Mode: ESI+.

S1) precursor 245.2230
102.0920[100] C5H12NO+ | 84.0813[94] C5H10N+ | 57.0702[42] C4H9+ | 70.0655[21] C4H8N+ | 86.0969[19] C5H12N+ | 120.0817[15] C8H10N+ | 56.0498[12] C3H6N+ | 119.1187[10] C5H15N2O+ | 85.0891[9] | 67.0546[6] C5H7+ | 98.0607[5] C5H8NO+ | 55.0546[5] C4H7+ | 154.0747[4] | 245.2254[4] precursor | 109.1017[4]
What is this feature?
Likely formula C13H28N2O2 ([M+H]+, ion C13H29N2O2+). Estimated probability 0.72. Retention 344 s.

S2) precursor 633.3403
334.1763[100] C17H24N3O4+ | 141.1019[59] C7H13N2O+ | 169.0968[48] C8H13N2O2+ | 237.1233[11] C12H17N2O3+ | 86.0960[10] C5H12N+ | 300.1705[9] C17H22N3O2+ | 159.0917[7] C10H11N2+ | 272.1762[7] C16H22N3O+ | 166.0858[6] C9H12NO2+ | 187.0863[5] C11H11N2O+ | 120.0803[4] | 201.1238[4] | 84.0804[3]
Identity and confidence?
Tentative composition C34H45N6O6+. Estimated probability 0.81. Retention 345 s.
Chance of each structure for C34H44N6O6 [M+H]+: 0.10 CCC(C)C1NC(=O)C(Cc2c[nH]c3ccccc23)NC(=O)C(Cc2ccccc2)NC(=O)C(CO)N(C)C(=O)C(C)N(C)C1=O (in silico) | 0.90 other

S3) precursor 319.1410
205.0720[100] C9H9N4O2+ | 102.0915[58] C5H12NO+ | 178.0612[48] C8H8N3O2+ | 201.1233[41] | 206.0560[40] C9H8N3O3+ | 84.0809[34] C5H10N+ | 273.1342[33] C14H17N4O2+ (loss of CH2O2) | 100.0394[20] C4H6NO2+ | 69.0701[16] C5H9+ | 91.0544[9] C7H7+ | 165.1024[8] C9H13N2O+ | 154.0867[7] C8H12NO2+ | 138.0914[6] C8H12NO+ | 119.1183[5] | 85.0887[5] | 255.1238[5] C14H15N4O+ (loss of CH2O2 + H2O) | 86.0967[5] C5H12N+ | 84.0446[4] C4H6NO+ | 112.0396[4] C5H6NO2+ | 137.1078[4] | 70.0652[4] | 187.0617[3] | 140.0703[3]
What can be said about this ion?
Likely formula C15H18N4O4 ([M+H]+, ion C15H19N4O4+). Estimated probability 0.75. Retention 346 s.

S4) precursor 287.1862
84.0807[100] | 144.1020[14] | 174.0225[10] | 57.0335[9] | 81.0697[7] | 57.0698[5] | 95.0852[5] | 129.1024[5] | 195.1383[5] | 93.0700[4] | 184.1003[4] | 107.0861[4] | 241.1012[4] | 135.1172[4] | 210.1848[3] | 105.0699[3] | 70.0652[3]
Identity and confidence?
By mass alone: 84.0807 C5H10N+, 81.0697 C6H9+, 57.0698 C4H9+, 57.0335 C3H5O+. Commonly read as 84.0807 (lysine or pipecolate immonium), though other structures fit. Formula: undetermined. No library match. Retention 347 s.

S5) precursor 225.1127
81.0697[100] C6H9+ | 153.0547[61] C8H9O3+ (loss of C4H8O) | 109.0646[31] C7H9O+ | 79.0540[30] C6H7+ | 97.0647[16] C6H9O+ | 141.0547[13] C7H9O3+ (loss of C5H8O) | 109.1009[11] C8H13+ | 127.0752[8] C7H11O2+ (loss of C5H6O2) | 55.0541[7] C4H7+ | 67.0541[6] C5H7+ | 55.0177[6] C3H3O+ | 85.0646[6] C5H9O+ | 53.0385[5] C4H5+ | 93.0698[4] | 105.0696[4] | 100.1118[3] | 95.0853[3] | 91.0541[3]
What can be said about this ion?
Likely formula C12H16O4 ([M+H]+, ion C12H17O4+). Estimated probability 0.83. Retention 348 s.

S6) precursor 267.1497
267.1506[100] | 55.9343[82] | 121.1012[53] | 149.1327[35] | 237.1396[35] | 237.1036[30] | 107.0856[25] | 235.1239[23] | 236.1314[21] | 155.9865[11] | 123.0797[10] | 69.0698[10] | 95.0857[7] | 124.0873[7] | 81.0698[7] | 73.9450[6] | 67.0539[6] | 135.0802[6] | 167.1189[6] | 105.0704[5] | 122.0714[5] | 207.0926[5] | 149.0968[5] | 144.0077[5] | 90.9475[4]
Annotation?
Mass differences fit CH2O to 237.1396, CH4O to 235.1239. By mass alone: 149.1327 C11H17+, 149.0968 C10H13O+, 121.1012 C9H13+, 107.0856 C8H11+, 105.0704 C8H9+, 95.0857 C7H11+, 81.0698 C6H9+, 69.0698 C5H9+, 67.0539 C5H7+. Formula: undetermined. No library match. Retention 349 s.

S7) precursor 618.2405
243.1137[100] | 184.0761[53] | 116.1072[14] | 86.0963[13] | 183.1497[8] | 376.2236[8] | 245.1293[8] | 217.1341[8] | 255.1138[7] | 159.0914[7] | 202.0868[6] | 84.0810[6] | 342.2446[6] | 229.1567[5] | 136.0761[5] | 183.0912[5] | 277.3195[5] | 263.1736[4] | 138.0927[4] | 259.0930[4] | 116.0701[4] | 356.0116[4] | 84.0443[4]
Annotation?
By mass alone: 159.0914 C10H11N2+, 136.0761 C8H10NO+, 116.1072 C6H14NO+, 86.0963 C5H12N+, 84.0810 C5H10N+. Formula: undetermined. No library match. Retention 349 s.

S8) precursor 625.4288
282.1820[100] C14H24N3O3+ | 169.0976[83] C8H13N2O2+ | 328.2238[76] C16H30N3O4+ | 381.2506[52] C19H33N4O4+ | 169.1339[49] C9H17N2O+ | 141.1025[42] C7H13N2O+ | 197.1289[37] C10H17N2O2+ | 86.0965[36] C5H12N+ | 353.2551[32] | 157.1338[21] C8H17N2O+ | 494.3337[19] C25H44N5O5+ | 625.4289[13] precursor | 185.1653[13] C10H21N2O+ | 185.1289[11] C9H17N2O2+ | 213.1599[10] C11H21N2O2+ | 466.3400[9] C24H44N5O4+ | 183.1496[6] C10H19N2O+ | 211.1448[6] C11H19N2O2+ | 310.2130[6] C16H28N3O3+ | 245.1866[6] C12H25N2O3+ | 441.3079[6] C22H41N4O5+ | 268.1661[5] C13H22N3O3+ | 129.1024[5] C6H13N2O+ | 231.1711[5] C11H23N2O3+ | 395.2684[5] | 298.2140[4] | 367.2722[4]
Which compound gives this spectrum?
Likely formula C31H56N6O7 ([M+H]+, ion C31H57N6O7+). Estimated probability 0.77. Retention 350 s.
Chance of each structure for C31H56N6O7 [M+H]+: 0.20 CCC(CC)NC(=O)NC(C(=O)NC(CC(=O)N1CCCC1)C(=O)NC(CC(=O)O)C(=O)NC(CC)C(C)(C)C)C(C)(C)C | 0.80 other

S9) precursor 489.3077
130.0865[100] C6H12NO2+ | 72.0807[81] C4H10N+ | 120.0810[55] C8H10N+ | 86.0964[48] C5H12N+ | 277.1560[44] C15H21N2O3+ | 70.0651[39] C4H8N+ | 185.1654[31] C10H21N2O+ | 169.1340[23] C9H17N2O+ | 213.1607[23] C11H21N2O2+ | 197.1292[17] C10H17N2O2+ | 116.0708[11] C5H10NO2+ | 166.0866[10] C9H12NO2+ | 180.1020[8] C10H14NO2+ | 84.0807[8] C5H10N+ | 211.1442[7] C11H19N2O2+ | 157.0108[6] | 279.1674[6] C10H23N4O5+ | 161.0474[6] | 183.1496[6] C10H19N2O+ | 293.8200[5] | 243.7270[5]
Identity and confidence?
Tentative composition C26H41N4O5+. Estimated probability 0.81. Retention 351 s.

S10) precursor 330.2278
84.0807[100] C5H10N+ | 86.0963[43] C5H12N+ | 188.1651[13] C10H22NO2+ | 70.0651[10] C4H8N+ | 330.2297[8] precursor | 214.1443[7] C11H20NO3+ | 182.1178[7] C10H16NO2+ | 115.0864[5] | 131.0699[5] C6H11O3+ | 72.0808[4] | 157.1338[4] | 69.0700[3] | 200.1290[3]
Identity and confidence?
Tentative composition C17H32NO5+. The call may need more than this one scan. Estimated probability 0.61. Retention 351 s.

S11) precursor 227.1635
111.0804[100] C7H11O+ | 55.0543[64] C4H7+ | 69.0699[51] C5H9+ | 143.0340[47] | 55.0179[43] C3H3O+ | 93.0699[37] C7H9+ | 81.0699[28] C6H9+ | 95.0855[27] C7H11+ | 69.0335[20] C4H5O+ | 153.0547[19] | 83.0855[17] C6H11+ | 99.0441[17] C5H7O2+ | 107.0855[17] C8H11+ | 71.0492[16] C4H7O+ | 97.0285[15] C5H5O2+ | 79.0542[15] C6H7+ | 121.1012[14] C9H13+ | 67.0543[13] C5H7+ | 105.0699[12] C8H9+ | 97.0648[10] C6H9O+ | 91.0542[10] C7H7+ | 119.0856[9] C9H11+ | 141.0546[9] C7H9O3+ (loss of C6H14) | 209.1173[9] | 109.0648[8] C7H9O+ | 117.0547[8] C5H9O3+ | 171.0653[7] | 145.1012[7] C11H13+ (loss of C2H10O3) | 53.0387[7] C4H5+ | 125.0233[7] | 113.0233[5] C5H5O3+ | 147.1170[5] C11H15+ (loss of C2H8O3) | 159.0653[4] | 95.0492[4] C6H7O+ | 81.0335[4] C5H5O+ | 83.0492[4] C5H7O+
Identity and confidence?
Likely formula C13H22O3 ([M+H]+, ion C13H23O3+). Estimated probability 0.86. Retention 351 s.

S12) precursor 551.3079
201.1239[100] C9H17N2O3+ | 319.1667[58] C17H23N2O4+ | 91.0542[20] C7H7+ | 233.1505[19] C10H21N2O4+ | 102.0914[16] C5H12NO+ | 84.0807[13] C5H10N+ | 220.1342[12] C13H18NO2+ | 86.0966[11] C5H12N+ | 154.0871[5] C8H12NO2+ | 165.1025[5] C9H13N2O+ | 72.0808[4] | 451.2931[4] | 532.6063[4] | 258.9267[4]
Annotation?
Likely formula C27H42N4O8 ([M+H]+, ion C27H43N4O8+). Estimated probability 0.72. Retention 352 s.
Chance of each structure for C27H42N4O8 [M+H]+: 0.12 COC(=O)CCC(=O)NCCCCCN(O)C(=O)CCC(=O)NCCCCCN(O)C(=O)Cc1ccccc1 | 0.04 O=C(O)CCC(=O)NCCCCCCN(O)C(=O)CCC(=O)NCCCCCN(O)C(=O)Cc1ccccc1 | 0.84 other

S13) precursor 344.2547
72.0812[100] C4H10N+ | 174.1504[28] | 143.1190[20] | 245.1889[7] | 70.0655[5] C4H8N+ | 171.1147[4] | 84.0811[4] C5H10N+ | 95.0860[4]
Best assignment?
Tentative composition C17H34N3O4+. The call may need more than this one scan. Estimated probability 0.52. Retention 352 s.

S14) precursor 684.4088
415.2363[100] | 284.1410[57] C18H20O3+• | 256.1451[46] C15H18N3O+ | 188.1648[31] C10H22NO2+ | 86.0963[28] C5H12N+ | 125.0711[25] C6H9N2O+ | 318.1837[22] | 301.1544[15] C17H21N2O3+ | 159.0922[14] C10H11N2+ | 171.1136[11] C8H15N2O2+ | 145.0973[11] C6H13N2O2+ | 143.1177[7] C7H15N2O+ | 415.2929[7] | 429.0868[7] | 250.1192[6] C12H16N3O3+ | 84.0807[6] C5H10N+ | 294.9204[6] | 426.2940[6] C17H40N5O7+ | 211.1465[5] | 116.1282[5]
What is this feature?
Tentative composition C35H54N7O7+. Estimated probability 0.64. Retention 353 s.

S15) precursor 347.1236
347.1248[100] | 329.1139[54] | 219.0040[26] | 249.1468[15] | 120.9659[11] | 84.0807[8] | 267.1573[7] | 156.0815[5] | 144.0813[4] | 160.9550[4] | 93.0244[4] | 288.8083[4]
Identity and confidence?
Mass differences fit HPO3 to 267.1573, H3PO4 to 249.1468. By mass alone: 156.0815 C11H10N+, 144.0813 C10H10N+, 84.0807 C5H10N+. Commonly read as 84.0807 (lysine or pipecolate immonium), though other structures fit. Formula: undetermined. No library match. Retention 353 s.

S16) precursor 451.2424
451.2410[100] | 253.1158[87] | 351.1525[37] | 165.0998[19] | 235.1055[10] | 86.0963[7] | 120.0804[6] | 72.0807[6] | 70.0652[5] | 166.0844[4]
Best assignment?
By mass alone: 120.0804 C8H10N+, 86.0963 C5H12N+, 72.0807 C4H10N+, 70.0652 C4H8N+. Formula: undetermined. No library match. Retention 354 s.

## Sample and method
Organism: Streptomyces coelicolor
Mass spectrometer: Orbitrap ID-X
Study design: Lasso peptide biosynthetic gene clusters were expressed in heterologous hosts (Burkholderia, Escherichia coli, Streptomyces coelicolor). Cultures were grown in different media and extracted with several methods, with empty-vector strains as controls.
Sample metadata: extract: butanol; method: Orbitrap ID-X LC-MS/MS
Data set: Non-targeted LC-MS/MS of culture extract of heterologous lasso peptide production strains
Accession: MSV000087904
